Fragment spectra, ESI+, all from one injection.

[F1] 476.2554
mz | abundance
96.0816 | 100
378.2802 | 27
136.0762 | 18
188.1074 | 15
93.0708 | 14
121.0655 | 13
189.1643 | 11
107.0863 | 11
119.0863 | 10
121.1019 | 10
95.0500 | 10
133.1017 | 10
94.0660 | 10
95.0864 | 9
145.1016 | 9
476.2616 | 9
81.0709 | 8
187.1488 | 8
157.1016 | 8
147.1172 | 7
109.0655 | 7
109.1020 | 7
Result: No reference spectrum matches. Candidate ion formulas, none certain: C26H39NO5P+ 0.27. Mass differences fit H3PO4 to 378.2802. Low-mass fragments fit 157.1016 C12H13+, 147.1172 C11H15+, 136.0762 C8H10NO+, 121.0655 C8H9O+, 119.0863 C9H11+, 109.1020 C8H13+, 109.0655 C7H9O+, 107.0863 C8H11+, 96.0816 C6H10N+, 95.0864 C7H11+, 95.0500 C6H7O+, 94.0660 C6H8N+, 93.0708 C7H9+, 81.0709 C6H9+. Possible markers: 136.0762 (tyrosine immonium). RT 526 s.

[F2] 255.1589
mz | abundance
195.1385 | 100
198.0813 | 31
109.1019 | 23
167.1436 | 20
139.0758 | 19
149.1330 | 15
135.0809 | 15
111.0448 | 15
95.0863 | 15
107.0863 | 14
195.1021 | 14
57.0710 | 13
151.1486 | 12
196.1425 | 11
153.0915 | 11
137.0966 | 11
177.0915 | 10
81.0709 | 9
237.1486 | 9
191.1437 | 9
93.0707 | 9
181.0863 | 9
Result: C14H23O4+; most likely C14H22O4 as [M+H]+. No structure assigned. Estimated probability 0.85. RT 530 s.
Peak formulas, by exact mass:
- 57.0710 = C4H9+
- 81.0709 = C6H9+
- 93.0707 = C7H9+
- 95.0863 = C7H11+
- 107.0863 = C8H11+
- 109.1019 = C8H13+
- 111.0448 = C6H7O2+
- 137.0966 = C9H13O+
- 139.0758 = C8H11O2+
- 149.1330 = C11H17+
- 151.1486 = C11H19+
- 153.0915 = C9H13O2+
- 167.1436 = C11H19O+ (C3H4O3 lost)
- 177.0915 = C11H13O2+ (C3H10O2 lost)
- 181.0863 = C10H13O3+ (C4H10O lost)
- 191.1437 = C13H19O+ (CH2O2 + H2O lost)
- 195.1021 = C11H15O3+ (C3H8O lost)
- 195.1385 = C12H19O2+ (C2H4O2 lost)

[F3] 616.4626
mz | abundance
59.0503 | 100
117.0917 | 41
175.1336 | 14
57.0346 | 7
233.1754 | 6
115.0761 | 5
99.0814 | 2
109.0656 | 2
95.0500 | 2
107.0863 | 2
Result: [M+NH4]+ of C30H62O11, probably PPG (10), CC(O)COC(C)COC(C)COC(C)COC(C)COC(C)COC(C)COC(C)COC(C)COC(C)CO. Likely class: Organooxygen compounds. Estimated probability 0.80. RT 531 s.
Possible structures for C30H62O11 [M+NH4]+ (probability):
- PPG (10), CC(O)COC(C)COC(C)COC(C)COC(C)COC(C)COC(C)COC(C)COC(C)COC(C)CO, p=80%
- CC(O)COC(C)COC(C)COC(C)COC(C)COCC(C)OCC(C)OCC(C)OCC(C)OCC(C)O, p=6%
- none of these, p=14%
Peak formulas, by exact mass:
- 57.0346 = C3H5O+
- 59.0503 = C3H7O+
- 115.0761 = C6H11O2+
- 117.0917 = C6H13O2+
- 175.1336 = C9H19O3+
- 233.1754 = C12H25O4+

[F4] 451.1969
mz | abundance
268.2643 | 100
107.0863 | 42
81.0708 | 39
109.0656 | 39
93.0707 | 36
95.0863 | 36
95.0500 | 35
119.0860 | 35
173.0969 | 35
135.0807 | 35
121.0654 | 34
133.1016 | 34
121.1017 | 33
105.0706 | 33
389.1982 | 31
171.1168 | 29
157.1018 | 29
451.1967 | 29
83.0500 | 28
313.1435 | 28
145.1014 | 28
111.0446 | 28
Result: Best ion formula, uncertain: C23H31O9+. This scan alone may not settle the call. Estimated probability 0.66. RT 533 s.
Peak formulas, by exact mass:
- 81.0708 = C6H9+
- 83.0500 = C5H7O+
- 93.0707 = C7H9+
- 95.0500 = C6H7O+
- 95.0863 = C7H11+
- 105.0706 = C8H9+
- 107.0863 = C8H11+
- 109.0656 = C7H9O+
- 111.0446 = C6H7O2+
- 119.0860 = C9H11+
- 121.0654 = C8H9O+
- 157.1018 = C12H13+
- 171.1168 = C13H15+
- 173.0969 = C12H13O+
- 389.1982 = C22H29O6+ (CH2O3 lost)
- 451.1967 = precursor

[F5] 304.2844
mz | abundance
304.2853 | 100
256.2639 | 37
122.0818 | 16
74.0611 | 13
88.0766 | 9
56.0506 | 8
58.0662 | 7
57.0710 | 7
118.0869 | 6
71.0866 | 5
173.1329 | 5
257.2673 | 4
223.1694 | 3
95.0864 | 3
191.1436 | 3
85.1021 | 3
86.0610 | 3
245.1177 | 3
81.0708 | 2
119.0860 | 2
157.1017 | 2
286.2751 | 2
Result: Tentatively N,N-bis(2-hydroxyethyl)tridecan-1-amine oxide, CCCCCCCCCCCCC[N+]([O-])(CCO)CCO or a related isomer (C17H37NO3, [M+H]+). Likely class: Organonitrogen compounds. Estimated probability 0.52. RT 534 s.
Possible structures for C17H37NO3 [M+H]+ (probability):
- N,N-bis(2-hydroxyethyl)tridecan-1-amine oxide, CCCCCCCCCCCCC[N+]([O-])(CCO)CCO, p=52%
- none of these, p=48%
Peak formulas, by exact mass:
- 56.0506 = C3H6N+
- 57.0710 = C4H9+
- 58.0662 = C3H8N+
- 71.0866 = C5H11+
- 74.0611 = C3H8NO+
- 81.0708 = C6H9+
- 85.1021 = C6H13+
- 86.0610 = C4H8NO+
- 88.0766 = C4H10NO+
- 95.0864 = C7H11+
- 118.0869 = C5H12NO2+
- 119.0860 = C9H11+
- 122.0818 = C4H12NO3+
- 256.2639 = C16H34NO+ (CH4O2 lost)
- 286.2751 = C17H36NO2+ (H2O lost)
- 304.2853 = precursor

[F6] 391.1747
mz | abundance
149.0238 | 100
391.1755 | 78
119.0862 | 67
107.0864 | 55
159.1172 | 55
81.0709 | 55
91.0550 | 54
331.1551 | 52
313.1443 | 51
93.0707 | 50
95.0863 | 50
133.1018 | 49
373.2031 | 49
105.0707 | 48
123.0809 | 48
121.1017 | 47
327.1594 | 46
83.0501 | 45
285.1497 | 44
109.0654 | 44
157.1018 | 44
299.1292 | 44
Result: C21H27O7+; most likely C21H26O7 as [M+H]+. No structure assigned. Estimated probability 0.71. RT 536 s.
Peak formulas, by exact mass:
- 81.0709 = C6H9+
- 83.0501 = C5H7O+
- 91.0550 = C7H7+
- 93.0707 = C7H9+
- 95.0863 = C7H11+
- 105.0707 = C8H9+
- 107.0864 = C8H11+
- 109.0654 = C7H9O+
- 119.0862 = C9H11+
- 149.0238 = C8H5O3+
- 157.1018 = C12H13+
- 159.1172 = C12H15+
- 285.1497 = C18H21O3+
- 299.1292 = C18H19O4+ (C3H8O3 lost)
- 313.1443 = C19H21O4+ (C2H6O3 lost)
- 327.1594 = C20H23O4+ (CH2O2 + H2O lost)
- 331.1551 = C19H23O5+ (C2H4O2 lost)
- 391.1755 = precursor

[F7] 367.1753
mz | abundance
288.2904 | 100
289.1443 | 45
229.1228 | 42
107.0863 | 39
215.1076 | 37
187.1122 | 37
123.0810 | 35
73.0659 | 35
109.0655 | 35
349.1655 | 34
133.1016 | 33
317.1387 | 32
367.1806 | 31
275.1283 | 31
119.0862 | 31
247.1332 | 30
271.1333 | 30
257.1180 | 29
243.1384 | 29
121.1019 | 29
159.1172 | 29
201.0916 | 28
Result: Composition C19H27O7+; not identified further. Estimated probability 1.00. RT 536 s.
Peak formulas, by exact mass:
- 73.0659 = C4H9O+
- 107.0863 = C8H11+
- 109.0655 = C7H9O+
- 119.0862 = C9H11+
- 159.1172 = C12H15+
- 187.1122 = C13H15O+
- 201.0916 = C13H13O2+
- 215.1076 = C14H15O2+
- 229.1228 = C15H17O2+
- 243.1384 = C16H19O2+
- 247.1332 = C15H19O3+
- 257.1180 = C16H17O3+
- 271.1333 = C17H19O3+ (C2H8O4 lost)
- 275.1283 = C16H19O4+ (C3H8O3 lost)
- 289.1443 = C17H21O4+ (C2H6O3 lost)
- 317.1387 = C18H21O5+ (CH6O2 lost)
- 349.1655 = C19H25O6+ (H2O lost)
- 367.1806 = precursor

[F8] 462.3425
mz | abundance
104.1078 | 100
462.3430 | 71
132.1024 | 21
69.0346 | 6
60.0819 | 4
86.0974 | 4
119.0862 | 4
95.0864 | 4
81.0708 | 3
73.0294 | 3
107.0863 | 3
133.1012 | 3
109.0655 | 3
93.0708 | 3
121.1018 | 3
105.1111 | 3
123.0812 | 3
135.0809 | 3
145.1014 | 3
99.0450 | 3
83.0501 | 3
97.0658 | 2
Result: Tentatively LDGCC 14:0, CCCCCCCCCCCCCC(=O)OCC(O)COC(OCC[N+](C)(C)C)C(=O)[O-] or a related isomer (C24H47NO7, [M+H]+). Estimated probability 0.64. RT 542 s.
Possible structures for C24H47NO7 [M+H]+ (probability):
- LDGCC 14:0, CCCCCCCCCCCCCC(=O)OCC(O)COC(OCC[N+](C)(C)C)C(=O)[O-], p=43%
- none of these, p=57%
Peak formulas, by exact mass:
- 60.0819 = C3H10N+
- 69.0346 = C4H5O+
- 104.1078 = C5H14NO+
- 132.1024 = C6H14NO2+
- 462.3430 = precursor

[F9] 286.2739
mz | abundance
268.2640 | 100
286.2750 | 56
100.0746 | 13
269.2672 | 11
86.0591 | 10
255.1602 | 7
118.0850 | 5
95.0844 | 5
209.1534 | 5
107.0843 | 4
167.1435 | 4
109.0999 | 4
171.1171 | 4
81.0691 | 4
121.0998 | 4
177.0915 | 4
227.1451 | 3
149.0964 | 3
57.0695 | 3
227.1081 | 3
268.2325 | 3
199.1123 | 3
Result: C17H36NO2+; most likely C17H35NO2 as [M+H]+. No structure assigned. Estimated probability 0.83. RT 549 s.
Peak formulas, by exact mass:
- 268.2640 = C17H34NO+ (H2O lost)
- 286.2750 = precursor

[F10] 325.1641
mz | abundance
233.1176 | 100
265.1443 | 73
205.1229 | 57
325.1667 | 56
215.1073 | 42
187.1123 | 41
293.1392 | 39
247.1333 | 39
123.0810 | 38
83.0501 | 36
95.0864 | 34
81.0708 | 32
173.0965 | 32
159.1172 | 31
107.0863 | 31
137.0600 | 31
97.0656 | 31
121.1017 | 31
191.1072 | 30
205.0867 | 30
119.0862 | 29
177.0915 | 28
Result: C17H25O6+; most likely C17H24O6 as [M+H]+. No structure assigned. Estimated probability 0.84. RT 552 s.
Peak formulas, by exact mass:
- 81.0708 = C6H9+
- 83.0501 = C5H7O+
- 95.0864 = C7H11+
- 97.0656 = C6H9O+
- 107.0863 = C8H11+
- 119.0862 = C9H11+
- 137.0600 = C8H9O2+
- 159.1172 = C12H15+
- 173.0965 = C12H13O+
- 177.0915 = C11H13O2+
- 187.1123 = C13H15O+
- 191.1072 = C12H15O2+
- 205.0867 = C12H13O3+
- 205.1229 = C13H17O2+
- 215.1073 = C14H15O2+
- 233.1176 = C14H17O3+ (C3H8O3 lost)
- 247.1333 = C15H19O3+ (C2H6O3 lost)
- 265.1443 = C15H21O4+ (C2H4O2 lost)
- 293.1392 = C16H21O5+ (CH4O lost)
- 325.1667 = precursor

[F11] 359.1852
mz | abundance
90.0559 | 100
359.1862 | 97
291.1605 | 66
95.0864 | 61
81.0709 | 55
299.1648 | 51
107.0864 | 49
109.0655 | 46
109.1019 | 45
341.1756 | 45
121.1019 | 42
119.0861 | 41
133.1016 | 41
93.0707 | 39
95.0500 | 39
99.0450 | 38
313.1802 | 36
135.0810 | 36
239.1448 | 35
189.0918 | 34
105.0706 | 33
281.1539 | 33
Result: Composition C21H27O5+; not identified further. Estimated probability 1.00. RT 556 s.
Peak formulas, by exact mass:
- 81.0709 = C6H9+
- 93.0707 = C7H9+
- 95.0500 = C6H7O+
- 95.0864 = C7H11+
- 99.0450 = C5H7O2+
- 105.0706 = C8H9+
- 107.0864 = C8H11+
- 109.0655 = C7H9O+
- 109.1019 = C8H13+
- 119.0861 = C9H11+
- 189.0918 = C12H13O2+
- 239.1448 = C17H19O+
- 281.1539 = C19H21O2+ (C2H6O3 lost)
- 291.1605 = C17H23O4+ (C4H4O lost)
- 299.1648 = C19H23O3+ (C2H4O2 lost)
- 313.1802 = C20H25O3+ (CH2O2 lost)
- 341.1756 = C21H25O4+ (H2O lost)
- 359.1862 = precursor

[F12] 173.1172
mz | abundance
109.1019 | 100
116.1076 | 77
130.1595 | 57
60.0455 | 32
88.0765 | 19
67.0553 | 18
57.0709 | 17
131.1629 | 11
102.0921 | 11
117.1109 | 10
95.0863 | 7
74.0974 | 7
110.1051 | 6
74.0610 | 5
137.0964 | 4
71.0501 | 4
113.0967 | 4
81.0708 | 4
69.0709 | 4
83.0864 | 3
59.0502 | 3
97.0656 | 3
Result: C9H17O3+; most likely C9H16O3 as [M+H]+. No structure assigned. RT 557 s.

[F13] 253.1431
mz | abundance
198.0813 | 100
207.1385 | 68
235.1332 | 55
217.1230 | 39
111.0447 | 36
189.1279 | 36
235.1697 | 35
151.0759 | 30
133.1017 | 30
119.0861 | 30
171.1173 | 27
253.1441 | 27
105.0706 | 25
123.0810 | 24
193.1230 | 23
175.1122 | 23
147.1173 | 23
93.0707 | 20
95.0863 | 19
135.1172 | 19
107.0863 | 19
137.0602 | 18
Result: C14H21O4+; most likely C14H20O4 as [M+H]+. No structure assigned. Estimated probability 0.71. RT 561 s.
Peak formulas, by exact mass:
- 93.0707 = C7H9+
- 95.0863 = C7H11+
- 105.0706 = C8H9+
- 107.0863 = C8H11+
- 111.0447 = C6H7O2+
- 119.0861 = C9H11+
- 135.1172 = C10H15+
- 137.0602 = C8H9O2+
- 147.1173 = C11H15+
- 151.0759 = C9H11O2+
- 171.1173 = C13H15+ (CH6O4 lost)
- 175.1122 = C12H15O+ (C2H6O3 lost)
- 189.1279 = C13H17O+ (CH2O2 + H2O lost)
- 193.1230 = C12H17O2+ (C2H4O2 lost)
- 207.1385 = C13H19O2+ (CH2O2 lost)
- 217.1230 = C14H17O2+ (2 H2O lost)
- 235.1332 = C14H19O3+ (H2O lost)
- 253.1441 = precursor

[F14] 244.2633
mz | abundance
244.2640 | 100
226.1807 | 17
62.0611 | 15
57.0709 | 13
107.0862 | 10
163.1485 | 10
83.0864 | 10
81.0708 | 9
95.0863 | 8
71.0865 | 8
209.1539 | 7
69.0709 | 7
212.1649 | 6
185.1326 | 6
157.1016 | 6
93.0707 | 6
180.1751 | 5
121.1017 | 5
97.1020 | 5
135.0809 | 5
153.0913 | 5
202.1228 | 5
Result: Best ion formula, uncertain: C15H34NO+. RT 561 s.

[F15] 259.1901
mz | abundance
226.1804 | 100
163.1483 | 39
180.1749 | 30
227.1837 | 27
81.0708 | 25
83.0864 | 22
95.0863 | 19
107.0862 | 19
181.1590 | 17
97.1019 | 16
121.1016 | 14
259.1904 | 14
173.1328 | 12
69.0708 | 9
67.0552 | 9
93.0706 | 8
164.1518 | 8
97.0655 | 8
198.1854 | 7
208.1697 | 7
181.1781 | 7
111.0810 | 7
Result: C14H27O4+; most likely C14H26O4 as [M+H]+. No structure assigned. Estimated probability 0.92. RT 561 s.
Peak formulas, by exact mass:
- 67.0552 = C5H7+
- 69.0708 = C5H9+
- 81.0708 = C6H9+
- 83.0864 = C6H11+
- 93.0706 = C7H9+
- 95.0863 = C7H11+
- 97.0655 = C6H9O+
- 97.1019 = C7H13+
- 107.0862 = C8H11+
- 111.0810 = C7H11O+
- 163.1483 = C12H19+ (C2H8O4 lost)
- 173.1328 = C13H17+ (CH10O4 lost)
- 181.1590 = C12H21O+ (C2H6O3 lost)
- 259.1904 = precursor

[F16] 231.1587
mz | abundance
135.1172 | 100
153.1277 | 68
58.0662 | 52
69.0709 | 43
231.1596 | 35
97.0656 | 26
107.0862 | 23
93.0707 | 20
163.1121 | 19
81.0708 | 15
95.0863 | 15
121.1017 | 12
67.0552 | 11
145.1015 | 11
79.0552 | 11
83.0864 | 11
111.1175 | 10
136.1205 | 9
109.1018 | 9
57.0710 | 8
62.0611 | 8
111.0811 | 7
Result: Tentatively 11-methoxy-11-oxoundecanoic acid, COC(=O)CCCCCCCCCC(=O)O or a related isomer (C12H22O4, [M+H]+). Estimated probability 0.51. RT 563 s.
Possible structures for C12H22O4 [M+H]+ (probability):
- 11-methoxy-11-oxoundecanoic acid, COC(=O)CCCCCCCCCC(=O)O, p=11%
- Dodecanedioic acid, O=C(O)CCCCCCCCCCC(=O)O, p=11%
- none of these, p=78%
Peak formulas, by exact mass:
- 57.0710 = C4H9+
- 67.0552 = C5H7+
- 69.0709 = C5H9+
- 79.0552 = C6H7+
- 81.0708 = C6H9+
- 83.0864 = C6H11+
- 93.0707 = C7H9+
- 95.0863 = C7H11+
- 97.0656 = C6H9O+
- 107.0862 = C8H11+
- 109.1018 = C8H13+
- 111.0811 = C7H11O+
- 111.1175 = C8H15+
- 135.1172 = C10H15+ (C2H8O4 lost)
- 153.1277 = C10H17O+ (C2H6O3 lost)
- 163.1121 = C11H15O+ (CH8O3 lost)
- 231.1596 = precursor

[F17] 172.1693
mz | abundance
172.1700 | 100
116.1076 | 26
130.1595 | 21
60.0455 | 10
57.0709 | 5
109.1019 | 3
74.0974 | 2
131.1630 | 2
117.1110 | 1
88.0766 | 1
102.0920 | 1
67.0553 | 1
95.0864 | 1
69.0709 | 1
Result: [M+H]+ of C10H21NO, probably N,N-Dibutylacetamide, CCCCN(CCCC)C(C)=O. Estimated probability 0.71. RT 564 s.
Possible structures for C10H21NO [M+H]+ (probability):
- N,N-Dibutylacetamide, CCCCN(CCCC)C(C)=O, p=71%
- none of these, p=29%
Peak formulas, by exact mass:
- 57.0709 = C4H9+ from *CCCC
- 60.0455 = C2H6NO+
- 74.0974 = C4H12N+ (C6H10O lost)
- 88.0766 = C4H10NO+ (C6H12 lost)
- 109.1019 = C8H13+ (C2H9NO lost)
- 116.1076 = C6H14NO+ from *N(CCCC)C(C)=O
- 130.1595 = C8H20N+ (C2H2O lost)
- 172.1700 = precursor

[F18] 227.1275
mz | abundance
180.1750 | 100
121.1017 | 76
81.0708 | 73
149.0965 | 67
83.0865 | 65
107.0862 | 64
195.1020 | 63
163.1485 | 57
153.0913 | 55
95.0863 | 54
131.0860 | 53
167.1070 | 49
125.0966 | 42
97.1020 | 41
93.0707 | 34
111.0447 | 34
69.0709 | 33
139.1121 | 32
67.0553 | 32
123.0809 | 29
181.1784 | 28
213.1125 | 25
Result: C12H19O4+; most likely C12H18O4 as [M+H]+. No structure assigned. Estimated probability 0.96. RT 565 s.
Peak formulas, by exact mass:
- 67.0553 = C5H7+
- 69.0709 = C5H9+
- 81.0708 = C6H9+
- 83.0865 = C6H11+
- 93.0707 = C7H9+
- 95.0863 = C7H11+
- 97.1020 = C7H13+
- 107.0862 = C8H11+
- 111.0447 = C6H7O2+
- 125.0966 = C8H13O+
- 131.0860 = C10H11+ (C2H8O4 lost)
- 139.1121 = C9H15O+ (C3H4O3 lost)
- 149.0965 = C10H13O+ (C2H6O3 lost)
- 153.0913 = C9H13O2+ (C3H6O2 lost)
- 167.1070 = C10H15O2+ (C2H4O2 lost)
- 195.1020 = C11H15O3+ (CH4O lost)
- 213.1125 = C11H17O4+ (CH2 lost)

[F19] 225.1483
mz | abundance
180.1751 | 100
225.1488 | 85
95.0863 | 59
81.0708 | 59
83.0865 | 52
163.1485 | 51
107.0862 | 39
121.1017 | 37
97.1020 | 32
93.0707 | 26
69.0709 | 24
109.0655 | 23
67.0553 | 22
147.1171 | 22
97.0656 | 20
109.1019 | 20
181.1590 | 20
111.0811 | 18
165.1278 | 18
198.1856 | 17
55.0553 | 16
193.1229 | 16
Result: Composition C13H21O3+; not identified further. Estimated probability 0.98. RT 566 s.
Peak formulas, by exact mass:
- 55.0553 = C4H7+
- 67.0553 = C5H7+
- 69.0709 = C5H9+
- 81.0708 = C6H9+
- 83.0865 = C6H11+
- 93.0707 = C7H9+
- 95.0863 = C7H11+
- 97.0656 = C6H9O+
- 97.1020 = C7H13+
- 107.0862 = C8H11+
- 109.0655 = C7H9O+
- 109.1019 = C8H13+
- 111.0811 = C7H11O+
- 147.1171 = C11H15+ (C2H6O3 lost)
- 163.1485 = C12H19+ (CH2O3 lost)
- 165.1278 = C11H17O+ (C2H4O2 lost)
- 181.1590 = C12H21O+ (CO2 lost)
- 193.1229 = C12H17O2+ (CH4O lost)
- 225.1488 = precursor

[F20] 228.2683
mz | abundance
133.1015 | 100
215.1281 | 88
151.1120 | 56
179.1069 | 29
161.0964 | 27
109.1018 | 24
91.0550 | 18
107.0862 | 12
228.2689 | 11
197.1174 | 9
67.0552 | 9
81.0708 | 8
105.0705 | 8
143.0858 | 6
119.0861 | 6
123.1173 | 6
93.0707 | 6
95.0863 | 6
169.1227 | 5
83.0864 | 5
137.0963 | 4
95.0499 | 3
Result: Best ion formula, uncertain: C15H34N+. This spectrum alone may not be enough to confirm it. Some main peaks are unassigned, so the spectrum may be mixed. RT 571 s.

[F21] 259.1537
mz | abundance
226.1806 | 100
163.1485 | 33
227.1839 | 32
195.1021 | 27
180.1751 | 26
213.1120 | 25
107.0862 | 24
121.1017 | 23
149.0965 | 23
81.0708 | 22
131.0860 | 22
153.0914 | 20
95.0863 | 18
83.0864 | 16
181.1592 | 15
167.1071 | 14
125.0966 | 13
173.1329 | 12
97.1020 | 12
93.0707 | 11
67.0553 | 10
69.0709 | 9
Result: Best ion formula, uncertain: C13H23O5+. Estimated probability 0.52. RT 572 s.
Peak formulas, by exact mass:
- 67.0553 = C5H7+
- 69.0709 = C5H9+
- 81.0708 = C6H9+
- 83.0864 = C6H11+
- 93.0707 = C7H9+
- 95.0863 = C7H11+
- 97.1020 = C7H13+
- 107.0862 = C8H11+
- 125.0966 = C8H13O+
- 131.0860 = C10H11+
- 149.0965 = C10H13O+
- 153.0914 = C9H13O2+
- 163.1485 = C12H19+ (CH4O5 lost)
- 167.1071 = C10H15O2+ (C3H8O3 lost)
- 181.1592 = C12H21O+ (CH2O4 lost)
- 195.1021 = C11H15O3+ (C2H8O2 lost)

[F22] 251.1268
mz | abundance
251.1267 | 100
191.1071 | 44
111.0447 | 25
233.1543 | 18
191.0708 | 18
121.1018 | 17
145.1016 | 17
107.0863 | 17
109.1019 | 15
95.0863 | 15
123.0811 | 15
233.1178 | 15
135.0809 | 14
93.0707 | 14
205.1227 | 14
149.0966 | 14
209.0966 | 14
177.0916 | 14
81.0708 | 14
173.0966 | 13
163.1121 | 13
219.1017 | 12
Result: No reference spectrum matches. No formula scored well. Mass differences fit H2O to 233.1178, CH4O to 219.1017, CH2O2 to 205.1227, C2H4O2 to 191.1071. Low-mass fragments fit 149.0966 C10H13O+, 111.0447 C6H7O2+, 109.1019 C8H13+, 107.0863 C8H11+, 95.0863 C7H11+, 93.0707 C7H9+, 81.0708 C6H9+. RT 572 s.

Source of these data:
Listed for the study as a whole: Synechococcus, environmental samples
MS platform: Q Exactive
Material: marine DOM
Method: Pos mode, MS2
Dataset: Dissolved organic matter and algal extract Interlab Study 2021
Keywords: Marine water, Phytoplankton
